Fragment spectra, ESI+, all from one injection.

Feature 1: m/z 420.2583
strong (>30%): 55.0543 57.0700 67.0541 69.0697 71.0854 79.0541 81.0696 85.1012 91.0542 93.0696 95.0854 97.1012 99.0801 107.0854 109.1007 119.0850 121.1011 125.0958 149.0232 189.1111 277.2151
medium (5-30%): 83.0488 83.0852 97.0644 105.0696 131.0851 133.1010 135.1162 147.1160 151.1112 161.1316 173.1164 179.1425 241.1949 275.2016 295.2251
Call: Ion C20H38NO8+, likely [M+NH4]+ of C20H34O8; structure open. It comes off at 332 s.
Peak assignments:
- 295.2251 C18H31O3+
- 277.2151 C18H29O2+
- 241.1949 C18H25+
- 189.1111 C9H17O4+
- 179.1425 C12H19O+
- 173.1164 C9H17O3+
- 161.1316 C12H17+
- 151.1112 C10H15O+
- 149.0232 C8H5O3+
- 147.1160 C11H15+
- 135.1162 C10H15+
- 133.1010 C10H13+
- 131.0851 C10H11+
- 125.0958 C8H13O+
- 121.1011 C9H13+
- 119.0850 C9H11+
- 109.1007 C8H13+
- 107.0854 C8H11+
- 105.0696 C8H9+
- 99.0801 C6H11O+
- 97.1012 C7H13+
- 97.0644 C6H9O+
- 95.0854 C7H11+
- 93.0696 C7H9+
- 91.0542 C7H7+
- 85.1012 C6H13+
- 83.0852 C6H11+
- 83.0488 C5H7O+
- 81.0696 C6H9+
- 79.0541 C6H7+
- 71.0854 C5H11+
- 69.0697 C5H9+
- 67.0541 C5H7+
- 57.0700 C4H9+
- 55.0543 C4H7+
Chance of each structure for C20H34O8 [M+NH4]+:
- 0.15 5S-HETE di-endoperoxide, CCCCCC(O)CCC1OOC(C=CC(O)CCCC(=O)O)C2CC1OO2
- 0.85 something else

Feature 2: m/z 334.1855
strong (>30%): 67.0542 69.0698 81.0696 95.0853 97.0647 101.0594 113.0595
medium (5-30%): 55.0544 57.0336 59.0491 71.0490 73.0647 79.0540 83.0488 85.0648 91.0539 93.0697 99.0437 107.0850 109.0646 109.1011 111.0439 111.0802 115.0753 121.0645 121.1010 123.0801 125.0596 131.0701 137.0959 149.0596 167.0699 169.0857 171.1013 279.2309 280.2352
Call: Ion C15H28NO7+, likely [M+NH4]+ of C15H24O7; structure open. It comes off at 332 s.
Peak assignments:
- 171.1013 C9H15O3+
- 169.0857 C9H13O3+
- 167.0699 C9H11O3+
- 149.0596 C9H9O2+
- 137.0959 C9H13O+
- 131.0701 C6H11O3+
- 125.0596 C7H9O2+
- 123.0801 C8H11O+
- 121.1010 C9H13+
- 121.0645 C8H9O+
- 115.0753 C6H11O2+
- 113.0595 C6H9O2+
- 111.0802 C7H11O+
- 111.0439 C6H7O2+
- 109.1011 C8H13+
- 109.0646 C7H9O+
- 107.0850 C8H11+
- 101.0594 C5H9O2+
- 99.0437 C5H7O2+
- 97.0647 C6H9O+
- 95.0853 C7H11+
- 93.0697 C7H9+
- 91.0539 C7H7+
- 85.0648 C5H9O+
- 83.0488 C5H7O+
- 81.0696 C6H9+
- 79.0540 C6H7+
- 73.0647 C4H9O+
- 71.0490 C4H7O+
- 69.0698 C5H9+
- 67.0542 C5H7+
- 59.0491 C3H7O+
- 57.0336 C3H5O+
- 55.0544 C4H7+
Chance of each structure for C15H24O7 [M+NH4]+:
- 0.11 CC1(C)OCC(C2OC(C)(C)OC2C2OC(C)(C)OC2=O)O1
- 0.89 something else

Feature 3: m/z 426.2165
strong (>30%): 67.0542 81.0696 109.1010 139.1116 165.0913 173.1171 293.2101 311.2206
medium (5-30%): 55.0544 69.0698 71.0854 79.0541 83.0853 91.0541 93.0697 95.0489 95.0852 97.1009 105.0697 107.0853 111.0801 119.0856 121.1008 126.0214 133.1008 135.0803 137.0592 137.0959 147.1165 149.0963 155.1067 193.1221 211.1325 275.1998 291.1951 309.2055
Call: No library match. No formula scored well. Fragments with one fitting formula: 173.1171 C9H17O3+, 165.0913 C10H13O2+, 155.1067 C9H15O2+, 149.0963 C10H13O+, 147.1165 C11H15+, 139.1116 C9H15O+, 137.0959 C9H13O+, 135.0803 C9H11O+, 133.1008 C10H13+, 121.1008 C9H13+, 119.0856 C9H11+, 111.0801 C7H11O+, 109.1010 C8H13+, 107.0853 C8H11+, 105.0697 C8H9+, 97.1009 C7H13+, 95.0852 C7H11+, 95.0489 C6H7O+, 93.0697 C7H9+, 91.0541 C7H7+, 83.0853 C6H11+, 81.0696 C6H9+, 79.0541 C6H7+, 71.0854 C5H11+, 69.0698 C5H9+, 67.0542 C5H7+, 55.0544 C4H7+. It comes off at 334 s.

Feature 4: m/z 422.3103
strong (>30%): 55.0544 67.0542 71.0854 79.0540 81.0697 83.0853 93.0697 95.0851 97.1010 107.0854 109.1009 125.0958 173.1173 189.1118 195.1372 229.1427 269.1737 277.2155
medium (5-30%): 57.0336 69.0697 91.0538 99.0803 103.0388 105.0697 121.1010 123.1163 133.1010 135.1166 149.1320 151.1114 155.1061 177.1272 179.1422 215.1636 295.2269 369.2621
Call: Likely the lipid MG 18:1;O3 (C21H40O7, [M+NH4]+). It comes off at 334 s.
Peak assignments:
- 369.2621 C21H37O5+ (2 H2O + NH3 lost)
- 295.2269 C18H31O3+
- 277.2155 C18H29O2+
- 229.1427 C12H21O4+
- 215.1636 C12H23O3+
- 195.1372 C12H19O2+
- 189.1118 C9H17O4+
- 179.1422 C12H19O+
- 177.1272 C12H17O+
- 173.1173 C9H17O3+
- 155.1061 C9H15O2+
- 151.1114 C10H15O+
- 149.1320 C11H17+
- 135.1166 C10H15+
- 133.1010 C10H13+
- 125.0958 C8H13O+
- 123.1163 C9H15+
- 121.1010 C9H13+
- 109.1009 C8H13+
- 107.0854 C8H11+
- 105.0697 C8H9+
- 103.0388 C4H7O3+
- 99.0803 C6H11O+
- 97.1010 C7H13+
- 95.0851 C7H11+
- 93.0697 C7H9+
- 91.0538 C7H7+
- 83.0853 C6H11+
- 81.0697 C6H9+
- 79.0540 C6H7+
- 71.0854 C5H11+
- 69.0697 C5H9+
- 67.0542 C5H7+
- 57.0336 C3H5O+
- 55.0544 C4H7+

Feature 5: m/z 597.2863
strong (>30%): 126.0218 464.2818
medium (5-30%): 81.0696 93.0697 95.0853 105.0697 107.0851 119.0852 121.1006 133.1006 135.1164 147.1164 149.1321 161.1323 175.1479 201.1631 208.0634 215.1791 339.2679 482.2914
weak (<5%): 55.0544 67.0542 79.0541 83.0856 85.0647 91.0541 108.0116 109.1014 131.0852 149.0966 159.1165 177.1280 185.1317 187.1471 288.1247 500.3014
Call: The ion is C26H49N2O9S2+. It comes off at 335 s.

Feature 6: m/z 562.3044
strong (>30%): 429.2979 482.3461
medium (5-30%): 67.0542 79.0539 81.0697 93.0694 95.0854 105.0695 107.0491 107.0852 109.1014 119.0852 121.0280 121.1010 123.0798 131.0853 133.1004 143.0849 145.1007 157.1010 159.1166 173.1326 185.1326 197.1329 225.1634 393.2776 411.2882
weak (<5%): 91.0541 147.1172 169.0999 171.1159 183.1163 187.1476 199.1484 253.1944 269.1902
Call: Best ion formula, uncertain: C27H48NO9S+. It comes off at 336 s.
Peak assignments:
- 482.3461 C27H48NO6+ (SO3 lost)
- 269.1902 C19H25O+
- 253.1944 C19H25+
- 225.1634 C17H21+
- 199.1484 C15H19+
- 197.1329 C15H17+
- 187.1476 C14H19+
- 185.1326 C14H17+
- 183.1163 C14H15+
- 173.1326 C13H17+
- 171.1159 C13H15+
- 169.0999 C13H13+
- 159.1166 C12H15+
- 157.1010 C12H13+
- 147.1172 C11H15+
- 145.1007 C11H13+
- 143.0849 C11H11+
- 133.1004 C10H13+
- 131.0853 C10H11+
- 123.0798 C8H11O+
- 121.1010 C9H13+
- 121.0280 C7H5O2+
- 119.0852 C9H11+
- 109.1014 C8H13+
- 107.0852 C8H11+
- 107.0491 C7H7O+
- 105.0695 C8H9+
- 95.0854 C7H11+
- 93.0694 C7H9+
- 91.0541 C7H7+
- 81.0697 C6H9+
- 79.0539 C6H7+
- 67.0542 C5H7+

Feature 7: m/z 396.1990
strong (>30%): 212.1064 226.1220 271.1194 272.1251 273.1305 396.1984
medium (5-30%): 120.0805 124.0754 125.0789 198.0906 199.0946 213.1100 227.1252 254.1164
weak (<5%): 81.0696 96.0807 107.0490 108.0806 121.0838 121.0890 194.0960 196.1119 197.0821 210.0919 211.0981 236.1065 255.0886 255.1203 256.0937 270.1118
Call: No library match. No formula scored well. Fragments with one fitting formula: 124.0754 C7H10NO+, 120.0805 C8H10N+. It comes off at 338 s.

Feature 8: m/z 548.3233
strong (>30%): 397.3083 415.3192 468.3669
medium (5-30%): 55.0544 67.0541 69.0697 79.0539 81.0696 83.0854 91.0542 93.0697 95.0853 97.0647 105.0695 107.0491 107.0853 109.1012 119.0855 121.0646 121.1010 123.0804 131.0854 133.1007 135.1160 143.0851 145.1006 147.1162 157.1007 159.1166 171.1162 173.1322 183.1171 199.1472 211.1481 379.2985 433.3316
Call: The ion is C27H50NO8S+. Likely class: Steroids and steroid derivatives. It comes off at 338 s.
Peak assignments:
- 468.3669 C27H50NO5+ (SO3 lost)
- 211.1481 C16H19+
- 199.1472 C15H19+
- 183.1171 C14H15+
- 173.1322 C13H17+
- 171.1162 C13H15+
- 159.1166 C12H15+
- 157.1007 C12H13+
- 147.1162 C11H15+
- 145.1006 C11H13+
- 143.0851 C11H11+
- 135.1160 C10H15+
- 133.1007 C10H13+
- 131.0854 C10H11+
- 123.0804 C8H11O+
- 121.1010 C9H13+
- 121.0646 C8H9O+
- 119.0855 C9H11+
- 109.1012 C8H13+
- 107.0853 C8H11+
- 107.0491 C7H7O+
- 105.0695 C8H9+
- 97.0647 C6H9O+
- 95.0853 C7H11+
- 93.0697 C7H9+
- 91.0542 C7H7+
- 83.0854 C6H11+
- 81.0696 C6H9+
- 79.0539 C6H7+
- 69.0697 C5H9+
- 67.0541 C5H7+
- 55.0544 C4H7+

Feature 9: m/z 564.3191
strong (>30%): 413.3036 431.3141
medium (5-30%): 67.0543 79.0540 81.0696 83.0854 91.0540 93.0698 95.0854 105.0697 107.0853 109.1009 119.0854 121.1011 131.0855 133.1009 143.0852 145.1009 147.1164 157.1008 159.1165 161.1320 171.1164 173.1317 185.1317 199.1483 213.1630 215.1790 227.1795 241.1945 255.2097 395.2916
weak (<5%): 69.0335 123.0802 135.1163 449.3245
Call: Ion C27H50NO9S+, likely [M+NH4]+ of C27H46O9S; structure open. Likely class: Steroids and steroid derivatives. It comes off at 342 s.
Peak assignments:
- 255.2097 C19H27+
- 241.1945 C18H25+
- 227.1795 C17H23+
- 215.1790 C16H23+
- 213.1630 C16H21+
- 199.1483 C15H19+
- 185.1317 C14H17+
- 173.1317 C13H17+
- 171.1164 C13H15+
- 161.1320 C12H17+
- 159.1165 C12H15+
- 157.1008 C12H13+
- 147.1164 C11H15+
- 145.1009 C11H13+
- 143.0852 C11H11+
- 135.1163 C10H15+
- 133.1009 C10H13+
- 131.0855 C10H11+
- 123.0802 C8H11O+
- 121.1011 C9H13+
- 119.0854 C9H11+
- 109.1009 C8H13+
- 107.0853 C8H11+
- 105.0697 C8H9+
- 95.0854 C7H11+
- 93.0698 C7H9+
- 91.0540 C7H7+
- 83.0854 C6H11+
- 81.0696 C6H9+
- 79.0540 C6H7+
- 69.0335 C4H5O+
- 67.0543 C5H7+

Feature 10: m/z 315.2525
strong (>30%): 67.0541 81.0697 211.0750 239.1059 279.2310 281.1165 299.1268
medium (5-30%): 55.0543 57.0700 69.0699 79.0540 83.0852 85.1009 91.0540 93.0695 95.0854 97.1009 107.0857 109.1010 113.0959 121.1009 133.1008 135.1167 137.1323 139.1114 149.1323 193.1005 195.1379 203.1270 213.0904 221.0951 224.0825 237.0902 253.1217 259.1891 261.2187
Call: Ion C18H35O4+, likely [M+H]+ of C18H34O4; structure open. Much of the strong signal is not assigned to this ion. It comes off at 343 s.

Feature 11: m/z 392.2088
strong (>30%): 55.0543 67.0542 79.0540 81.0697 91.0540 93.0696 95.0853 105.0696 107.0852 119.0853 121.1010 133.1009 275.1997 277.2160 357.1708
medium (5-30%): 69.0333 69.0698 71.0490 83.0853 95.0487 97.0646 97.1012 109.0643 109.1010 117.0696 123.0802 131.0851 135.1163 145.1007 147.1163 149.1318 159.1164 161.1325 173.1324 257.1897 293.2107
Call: Ion C18H34NO6S+, likely [M+NH4]+ of C18H30O6S; structure open. It comes off at 344 s.
Peak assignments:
- 357.1708 C18H29O5S+ (H2O + NH3 lost)
- 293.2107 C18H29O3+ (H5NO3S lost)
- 173.1324 C13H17+
- 161.1325 C12H17+
- 159.1164 C12H15+
- 149.1318 C11H17+
- 147.1163 C11H15+
- 145.1007 C11H13+
- 135.1163 C10H15+
- 133.1009 C10H13+
- 131.0851 C10H11+
- 123.0802 C8H11O+
- 121.1010 C9H13+
- 119.0853 C9H11+
- 117.0696 C9H9+
- 109.1010 C8H13+
- 109.0643 C7H9O+
- 107.0852 C8H11+
- 105.0696 C8H9+
- 97.1012 C7H13+
- 97.0646 C6H9O+
- 95.0853 C7H11+
- 95.0487 C6H7O+
- 93.0696 C7H9+
- 91.0540 C7H7+
- 83.0853 C6H11+
- 81.0697 C6H9+
- 79.0540 C6H7+
- 71.0490 C4H7O+
- 69.0698 C5H9+
- 69.0333 C4H5O+
- 67.0542 C5H7+
- 55.0543 C4H7+

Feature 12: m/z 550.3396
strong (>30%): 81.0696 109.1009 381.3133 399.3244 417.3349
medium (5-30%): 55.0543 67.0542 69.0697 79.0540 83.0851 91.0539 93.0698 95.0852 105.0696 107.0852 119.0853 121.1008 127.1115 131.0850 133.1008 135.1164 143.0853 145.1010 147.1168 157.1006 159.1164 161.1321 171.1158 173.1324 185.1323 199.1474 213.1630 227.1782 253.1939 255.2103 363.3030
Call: The ion is C27H52NO8S+. Likely class: Steroids and steroid derivatives. It comes off at 351 s.
Peak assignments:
- 255.2103 C19H27+
- 253.1939 C19H25+
- 227.1782 C17H23+
- 213.1630 C16H21+
- 199.1474 C15H19+
- 185.1323 C14H17+
- 173.1324 C13H17+
- 171.1158 C13H15+
- 161.1321 C12H17+
- 159.1164 C12H15+
- 157.1006 C12H13+
- 147.1168 C11H15+
- 145.1010 C11H13+
- 143.0853 C11H11+
- 135.1164 C10H15+
- 133.1008 C10H13+
- 131.0850 C10H11+
- 127.1115 C8H15O+
- 121.1008 C9H13+
- 119.0853 C9H11+
- 109.1009 C8H13+
- 107.0852 C8H11+
- 105.0696 C8H9+
- 95.0852 C7H11+
- 93.0698 C7H9+
- 91.0539 C7H7+
- 83.0851 C6H11+
- 81.0696 C6H9+
- 79.0540 C6H7+
- 69.0697 C5H9+
- 67.0542 C5H7+
- 55.0543 C4H7+

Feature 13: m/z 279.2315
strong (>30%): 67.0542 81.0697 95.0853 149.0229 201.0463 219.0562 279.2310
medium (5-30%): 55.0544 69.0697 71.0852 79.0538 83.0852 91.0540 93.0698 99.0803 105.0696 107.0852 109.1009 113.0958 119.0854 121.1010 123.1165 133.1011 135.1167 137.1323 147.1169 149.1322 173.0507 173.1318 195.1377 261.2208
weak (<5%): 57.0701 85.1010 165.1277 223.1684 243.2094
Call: A weak lead: FA 18:2;O, C18H32O3, [M+H-H2O]+. It comes off at 351 s.
Peak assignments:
- 279.2310 C18H31O2+ precursor
- 261.2208 C18H29O+ (H2O lost)
- 243.2094 C18H27+ (2 H2O lost)
- 223.1684 C14H23O2+ (C4H8 lost)
- 195.1377 C12H19O2+ (C6H12 lost)
- 165.1277 C11H17O+
- 149.1322 C11H17+
- 147.1169 C11H15+
- 137.1323 C10H17+
- 135.1167 C10H15+
- 133.1011 C10H13+
- 123.1165 C9H15+
- 121.1010 C9H13+
- 119.0854 C9H11+
- 113.0958 C7H13O+
- 109.1009 C8H13+
- 107.0852 C8H11+
- 105.0696 C8H9+
- 99.0803 C6H11O+
- 95.0853 C7H11+
- 93.0698 C7H9+
- 91.0540 C7H7+
- 85.1010 C6H13+
- 83.0852 C6H11+
- 81.0697 C6H9+
- 79.0538 C6H7+
- 71.0852 C5H11+
- 69.0697 C5H9+
- 67.0542 C5H7+
- 57.0701 C4H9+
- 55.0544 C4H7+

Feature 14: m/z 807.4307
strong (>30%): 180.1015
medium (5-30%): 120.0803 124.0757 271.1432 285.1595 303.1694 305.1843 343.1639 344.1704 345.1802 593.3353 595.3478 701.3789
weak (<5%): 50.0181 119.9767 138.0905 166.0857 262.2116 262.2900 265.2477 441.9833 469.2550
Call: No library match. No formula scored well. Fragments with one fitting formula: 124.0757 C7H10NO+, 120.0803 C8H10N+. It comes off at 353 s.

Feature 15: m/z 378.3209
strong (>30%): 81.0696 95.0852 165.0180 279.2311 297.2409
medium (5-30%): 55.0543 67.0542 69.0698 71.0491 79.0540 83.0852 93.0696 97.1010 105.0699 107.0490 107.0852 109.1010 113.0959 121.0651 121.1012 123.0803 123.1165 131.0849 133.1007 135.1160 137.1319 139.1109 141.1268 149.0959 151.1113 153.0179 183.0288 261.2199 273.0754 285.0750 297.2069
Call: Ion C20H44NO5+, likely [M+NH4]+ of C20H40O5; structure open. It comes off at 353 s.
Peak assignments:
- 297.2409 C18H33O3+ (C2H11NO2 lost)
- 279.2311 C18H31O2+ (C2H13NO3 lost)
- 261.2199 C18H29O+
- 151.1113 C10H15O+
- 149.0959 C10H13O+
- 141.1268 C9H17O+
- 139.1109 C9H15O+
- 137.1319 C10H17+
- 135.1160 C10H15+
- 133.1007 C10H13+
- 131.0849 C10H11+
- 123.1165 C9H15+
- 123.0803 C8H11O+
- 121.1012 C9H13+
- 121.0651 C8H9O+
- 113.0959 C7H13O+
- 109.1010 C8H13+
- 107.0852 C8H11+
- 107.0490 C7H7O+
- 105.0699 C8H9+
- 97.1010 C7H13+
- 95.0852 C7H11+
- 93.0696 C7H9+
- 83.0852 C6H11+
- 81.0696 C6H9+
- 79.0540 C6H7+
- 71.0491 C4H7O+
- 69.0698 C5H9+
- 67.0542 C5H7+
- 55.0543 C4H7+

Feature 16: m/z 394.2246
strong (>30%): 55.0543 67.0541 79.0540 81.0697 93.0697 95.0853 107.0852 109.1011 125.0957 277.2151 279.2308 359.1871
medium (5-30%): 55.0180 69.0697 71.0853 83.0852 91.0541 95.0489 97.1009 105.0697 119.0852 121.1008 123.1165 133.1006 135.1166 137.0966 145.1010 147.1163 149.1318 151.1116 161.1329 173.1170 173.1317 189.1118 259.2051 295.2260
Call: Ion C18H36NO6S+, likely [M+NH4]+ of C18H32O6S; structure open. Likely class: Fatty Acyls. It comes off at 355 s.
Peak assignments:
- 359.1871 C18H31O5S+ (H2O + NH3 lost)
- 295.2260 C18H31O3+ (H5NO3S lost)
- 189.1118 C9H17O4+
- 173.1317 C13H17+
- 173.1170 C9H17O3+
- 161.1329 C12H17+
- 151.1116 C10H15O+
- 149.1318 C11H17+
- 147.1163 C11H15+
- 145.1010 C11H13+
- 137.0966 C9H13O+
- 135.1166 C10H15+
- 133.1006 C10H13+
- 125.0957 C8H13O+
- 123.1165 C9H15+
- 121.1008 C9H13+
- 119.0852 C9H11+
- 109.1011 C8H13+
- 107.0852 C8H11+
- 105.0697 C8H9+
- 97.1009 C7H13+
- 95.0853 C7H11+
- 95.0489 C6H7O+
- 93.0697 C7H9+
- 91.0541 C7H7+
- 83.0852 C6H11+
- 81.0697 C6H9+
- 79.0540 C6H7+
- 71.0853 C5H11+
- 69.0697 C5H9+
- 67.0541 C5H7+
- 55.0543 C4H7+
- 55.0180 C3H3O+

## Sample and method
Sample origin: Mus musculus
MS platform: Q Exactive
Study: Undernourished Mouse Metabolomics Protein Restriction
